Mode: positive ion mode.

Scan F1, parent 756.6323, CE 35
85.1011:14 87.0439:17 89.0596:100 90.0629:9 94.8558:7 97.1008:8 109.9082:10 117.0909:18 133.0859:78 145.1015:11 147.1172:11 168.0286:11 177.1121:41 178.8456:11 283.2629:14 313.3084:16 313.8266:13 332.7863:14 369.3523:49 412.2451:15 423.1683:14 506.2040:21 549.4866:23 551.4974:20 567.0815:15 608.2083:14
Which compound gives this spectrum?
Probably HexCer 38:1;O2, C44H85NO8, as [M+H]+. A better scan would help confirm this. The spectrum may be mixed. RT 504 s.
Peaks: 85.1011 C6H13+; 87.0439 C4H7O2+; 97.1008 C7H13+; 117.0909 C6H13O2+; 145.1015 C11H13+; 147.1172 C11H15+; 168.0286 C7H6NO4+; 283.2629 C18H35O2+; 369.3523 C27H45+; 412.2451 C22H36O7+•; 549.4866 C35H65O4+

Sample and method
Sample origin: Homo sapiens
MS platform: Obitrap ID-X Tribrid
Decomposition stage: Fresh
Material: tibial bone
Method: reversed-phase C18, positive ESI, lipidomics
Clinical group: deceased body donor
Time: 2-10 days (fresh, pre-placement)
Dataset: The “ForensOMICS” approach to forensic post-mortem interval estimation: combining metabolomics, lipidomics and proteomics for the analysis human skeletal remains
